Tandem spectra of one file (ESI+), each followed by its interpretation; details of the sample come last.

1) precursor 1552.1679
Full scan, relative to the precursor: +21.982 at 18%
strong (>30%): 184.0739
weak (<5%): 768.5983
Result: [M+H]+ of C83H164N4O17P2; a weak lead is CCCCCCCCCCCCCC(=O)NC(COCCC(CCCCCCC)OC(=O)CCCCCCCCCCC)COP(=O)(O)OCCNC(=O)NCCOP(=O)(O)OCC(COCCC(CCCCCCC)OC(=O)CCCCCCCCCCC)NC(=O)CCCCCCCCCCCCC or something close to it. This scan alone may not settle the call. Confidence 0.54. Retention time: 10.3 min. Collision energy 27.5.
Candidates for C83H164N4O17P2 [M+H]+, with the chance of each: CCCCCCCCCCCCCC(=O)NC(COCCC(CCCCCCC)OC(=O)CCCCCCCCCCC)COP(=O)(O)OCCNC(=O)NCCOP(=O)(O)OCC(COCCC(CCCCCCC)OC(=O)CCCCCCCCCCC)NC(=O)CCCCCCCCCCCCC: 0.54 | something else: 0.46
Peak assignments: 184.0739 = C5H15NO4P+

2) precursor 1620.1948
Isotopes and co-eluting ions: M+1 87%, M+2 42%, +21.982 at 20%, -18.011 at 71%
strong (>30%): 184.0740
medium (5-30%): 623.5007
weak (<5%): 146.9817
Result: Lipid PC 38:4 (C46H84NO8P, [2M+H]+); chains and positions are not fixed. Another ion of the same compound would help confirm this. Confidence 0.90. Retention time: 10.2 min. Collision energy 27.5.
Peak assignments: 184.0740 = C5H15NO4P+

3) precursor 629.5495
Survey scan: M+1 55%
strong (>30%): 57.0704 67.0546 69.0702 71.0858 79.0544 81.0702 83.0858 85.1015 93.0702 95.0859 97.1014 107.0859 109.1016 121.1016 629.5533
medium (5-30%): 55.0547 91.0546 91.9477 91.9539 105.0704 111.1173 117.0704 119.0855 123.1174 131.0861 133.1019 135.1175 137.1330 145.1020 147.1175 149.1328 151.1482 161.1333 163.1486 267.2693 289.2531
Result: Tentative composition C41H73O4+. Confidence 0.74. Retention time: 10.4 min. Collision energy 27.5.
Peak assignments: 55.0547 = C4H7+ | 57.0704 = C4H9+ | 67.0546 = C5H7+ | 69.0702 = C5H9+ | 71.0858 = C5H11+ | 79.0544 = C6H7+ | 81.0702 = C6H9+ | 83.0858 = C6H11+ | 85.1015 = C6H13+ | 91.0546 = C7H7+ | 93.0702 = C7H9+ | 95.0859 = C7H11+ | 97.1014 = C7H13+ | 105.0704 = C8H9+ | 107.0859 = C8H11+ | 109.1016 = C8H13+ | 111.1173 = C8H15+ | 117.0704 = C9H9+ | 119.0855 = C9H11+ | 121.1016 = C9H13+ | 123.1174 = C9H15+ | 131.0861 = C10H11+ | 133.1019 = C10H13+ | 135.1175 = C10H15+ | 137.1330 = C10H17+ | 145.1020 = C11H13+ | 147.1175 = C11H15+ | 149.1328 = C11H17+ | 151.1482 = C11H19+ | 161.1333 = C12H17+ | 163.1486 = C12H19+ | 267.2693 = C18H35O+ | 289.2531 = C20H33O+ | 629.5533 = C41H73O4+ precursor

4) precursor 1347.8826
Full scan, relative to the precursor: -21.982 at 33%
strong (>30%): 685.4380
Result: Tentative composition C84H126NaO8P2+. Another ion of the same compound would help confirm this. Much of the strong signal is not assigned to this ion. Retention time: 10.1 min. Collision energy 27.5.

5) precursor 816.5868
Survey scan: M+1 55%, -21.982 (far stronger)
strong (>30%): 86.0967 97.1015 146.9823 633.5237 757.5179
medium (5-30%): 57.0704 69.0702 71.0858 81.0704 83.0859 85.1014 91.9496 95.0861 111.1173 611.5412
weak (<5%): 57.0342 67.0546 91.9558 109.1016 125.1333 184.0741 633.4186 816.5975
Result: Likely the lipid PC O-38:5 (C46H84NO7P, [M+Na]+). Another ion of the same compound would help confirm this. Confidence 0.90. Retention time: 10.2 min. Collision energy 27.5.
Peak assignments: 57.0704 = C4H9+ | 69.0702 = C5H9+ | 71.0858 = C5H11+ | 81.0704 = C6H9+ | 83.0859 = C6H11+ | 85.1014 = C6H13+ | 86.0967 = C5H12N+ | 95.0861 = C7H11+ | 97.1015 = C7H13+ | 109.1016 = C8H13+ | 111.1173 = C8H15+ | 146.9823 = C2H5NaO4P+ | 757.5179 = C43H75NaO7P+ loss of C3H9N | 816.5975 = C46H84NNaO7P+ precursor

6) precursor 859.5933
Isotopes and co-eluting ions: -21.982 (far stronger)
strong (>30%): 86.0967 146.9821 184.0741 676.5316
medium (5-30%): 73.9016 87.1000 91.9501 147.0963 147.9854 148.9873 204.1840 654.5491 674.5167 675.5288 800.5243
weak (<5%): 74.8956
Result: Precursor loses C3H9N to 800.5243. Small ions: 86.0967 C5H12N+. No confident formula. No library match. Retention time: 10.4 min. Collision energy 27.5.

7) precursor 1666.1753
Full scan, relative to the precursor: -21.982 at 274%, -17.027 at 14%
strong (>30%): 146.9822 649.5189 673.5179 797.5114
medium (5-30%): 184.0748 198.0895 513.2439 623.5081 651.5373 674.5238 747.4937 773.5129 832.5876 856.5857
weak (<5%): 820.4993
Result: Tentative composition C94H168N2NaO16P2+. Another ion of the same compound would help confirm this. Much of the strong signal is not assigned to this ion. Retention time: 10.4 min. Collision energy 27.5.

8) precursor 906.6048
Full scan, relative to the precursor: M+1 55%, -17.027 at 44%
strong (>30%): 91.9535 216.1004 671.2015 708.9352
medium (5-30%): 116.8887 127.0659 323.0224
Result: Tentative composition C47H89NO13P+. Another ion of the same compound would help confirm this. Much of the strong signal is not assigned to this ion. Retention time: 10.4 min. Collision energy 27.5.

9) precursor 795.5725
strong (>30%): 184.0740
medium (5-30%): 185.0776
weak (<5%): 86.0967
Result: Tentative composition C45H81NO8P+. The spectrum may be mixed. Retention time: 10.3 min. Collision energy 27.5.

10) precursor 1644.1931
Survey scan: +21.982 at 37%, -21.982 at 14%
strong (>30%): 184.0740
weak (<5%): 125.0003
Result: Tentative composition C94H169N2O16P2+. Retention time: 10.4 min. Collision energy 27.5.
Peak assignments: 184.0740 = C5H15NO4P+

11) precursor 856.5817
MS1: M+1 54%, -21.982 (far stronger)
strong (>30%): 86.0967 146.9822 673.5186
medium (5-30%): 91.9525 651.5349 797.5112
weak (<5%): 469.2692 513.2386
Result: Likely the lipid PC 40:6 (C48H84NO8P, [M+Na]+). Confidence 0.80. Retention time: 10.3 min. Collision energy 27.5.
Peak assignments: 86.0967 = C5H12N+ | 146.9822 = C2H5NaO4P+ | 797.5112 = C45H75NaO8P+ loss of C3H9N

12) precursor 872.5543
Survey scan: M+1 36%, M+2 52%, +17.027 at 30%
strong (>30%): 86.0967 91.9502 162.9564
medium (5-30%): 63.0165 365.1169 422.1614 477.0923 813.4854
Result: Tentatively the lipid PC 40:6 (C48H84NO8P, [M+K]+). Another ion of the same compound would help confirm this. Confidence 0.62. Retention time: 10.4 min. Collision energy 27.5.
Peak assignments: 86.0967 = C5H12N+ | 162.9564 = C2H5KO4P+ | 813.4854 = C45H75KO8P+ loss of C3H9N

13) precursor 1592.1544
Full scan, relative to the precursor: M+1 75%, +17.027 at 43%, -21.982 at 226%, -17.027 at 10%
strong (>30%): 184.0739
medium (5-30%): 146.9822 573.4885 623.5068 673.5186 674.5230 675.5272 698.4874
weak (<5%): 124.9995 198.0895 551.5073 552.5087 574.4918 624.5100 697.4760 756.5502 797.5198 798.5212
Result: Tentative composition C90H165N2O16P2+. Retention time: 10.4 min. Collision energy 27.5.
Peak assignments: 184.0739 = C5H15NO4P+

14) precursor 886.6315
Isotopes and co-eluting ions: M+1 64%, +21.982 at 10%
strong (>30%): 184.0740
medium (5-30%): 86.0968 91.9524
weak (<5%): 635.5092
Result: Ion C52H89NO8P+, likely [M+H]+ of C52H88NO8P; structure open. Confidence 0.86. Retention time: 10.1 min. Collision energy 27.5.
Peak assignments: 86.0968 = C5H12N+ | 184.0740 = C5H15NO4P+ | 635.5092 = C42H67O4+

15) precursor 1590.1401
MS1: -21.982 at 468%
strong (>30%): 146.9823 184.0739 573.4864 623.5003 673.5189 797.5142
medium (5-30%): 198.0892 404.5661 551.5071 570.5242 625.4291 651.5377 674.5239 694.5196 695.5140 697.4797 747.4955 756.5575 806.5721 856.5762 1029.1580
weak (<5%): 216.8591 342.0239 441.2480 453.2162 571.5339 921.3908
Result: Tentative composition C88H164N2NaO16P2+. Another ion of the same compound would help confirm this. Much of the strong signal is not assigned to this ion. Retention time: 10.4 min. Collision energy 27.5.

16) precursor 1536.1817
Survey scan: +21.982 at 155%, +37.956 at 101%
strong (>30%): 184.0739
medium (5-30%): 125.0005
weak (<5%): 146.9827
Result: Tentatively the lipid PC O-36:4 (C44H82NO7P, [2M+H]+). Another ion of the same compound would help confirm this. Confidence 0.64. Retention time: 10.2 min. Collision energy 27.5.
Peak assignments: 125.0005 = C2H6O4P+ | 184.0739 = C5H15NO4P+

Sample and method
Mass spectrometer: Thermo Q Exactive Orbitrap
Run type: pooled QC
Sample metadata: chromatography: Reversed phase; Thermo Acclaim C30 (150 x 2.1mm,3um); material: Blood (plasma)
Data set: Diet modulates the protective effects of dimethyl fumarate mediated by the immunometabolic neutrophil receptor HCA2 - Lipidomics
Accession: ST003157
